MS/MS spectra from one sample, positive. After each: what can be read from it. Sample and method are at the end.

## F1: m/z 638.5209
83.0854 88 C6H11+
85.1011 855 C6H13+
87.0440 165 C4H7O2+
89.0597 811
97.1011 199 C7H13+
99.1167 111 C7H15+
103.0389 999 C4H7O3+
103.0750 64 C5H11O2+
111.1170 82 C8H15+
113.1326 61 C8H17+
117.0911 98 C6H13O2+
121.0859 72 C5H13O3+
127.1482 58 C9H19+
131.0704 119 C6H11O3+
133.0860 472
141.1642 41 C10H21+
147.0657 101 C6H11O4+
151.0974 39
169.1962 43
177.1127 92
183.2102 41 C13H27+
207.1231 168 C9H19O5+
235.1187 232 C10H19O6+
253.1290 272 C10H21O7+
253.2900 40
293.1623 44
309.3282 208
310.3120 594 C20H40NO+
310.3476 44 C21H44N+
311.1714 156 C13H27O8+
311.3323 196 C21H43O+
327.2029 152 C14H31O8+
327.3387 293
369.3772 122
425.3120 48 C21H45O8+
593.6019 126
Result: Tentative composition C34H72NO9+. Confidence 0.74. Retention 13.6 min.

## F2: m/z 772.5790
87.0438 80 C4H7O2+
89.0595 62 C4H9O2+
95.0855 52 C7H11+
97.0646 160 C6H9O+
99.0803 393 C6H11O+
101.0960 112 C6H13O+
115.0753 629 C6H11O2+
117.0909 375 C6H13O2+
121.1011 43 C9H13+
133.0860 39
157.1225 999 C9H17O2+
158.1255 46
159.1383 53 C9H19O2+
175.1332 249 C9H19O3+
215.1650 86 C12H23O3+
233.1756 365 C12H25O4+
291.2172 83 C15H31O5+
349.2594 58 C18H37O6+
367.2688 34
389.2907 38
407.2994 62 C21H43O7+
424.3266 37
447.3340 42
542.2825 33
631.5694 597
Result: Tentative composition C39H82NO13+. Confidence 0.53. Retention 13.8 min.
Possible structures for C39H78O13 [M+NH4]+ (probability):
  9% C=CCOCC(C)OCC(C)OCC(C)OCC(C)OCC(C)OCC(C)OCC(C)OCC(C)OCC(C)OCC(C)OCC(C)OCC(C)O (in silico)
  4% C=CCOC(C)COC(C)COC(C)COC(C)COC(C)COC(C)COC(C)COC(C)COC(C)COC(C)COC(C)COC(C)CO (in silico)
  87% not listed

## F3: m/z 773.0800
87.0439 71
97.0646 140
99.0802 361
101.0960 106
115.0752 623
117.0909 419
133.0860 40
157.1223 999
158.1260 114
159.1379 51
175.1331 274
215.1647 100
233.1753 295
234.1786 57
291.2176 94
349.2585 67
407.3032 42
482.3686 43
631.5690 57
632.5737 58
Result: By mass alone: 159.1379 C9H19O2+, 157.1223 C9H17O2+, 117.0909 C6H13O2+, 115.0752 C6H11O2+, 101.0960 C6H13O+, 97.0646 C6H9O+, 87.0439 C4H7O2+. Retention 13.9 min.

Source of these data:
Organism: Escherichia coli
Acquired on: Orbitrap ID-X
Extract: XAD resin
Method: Orbitrap ID-X LC-MS/MS
Dataset: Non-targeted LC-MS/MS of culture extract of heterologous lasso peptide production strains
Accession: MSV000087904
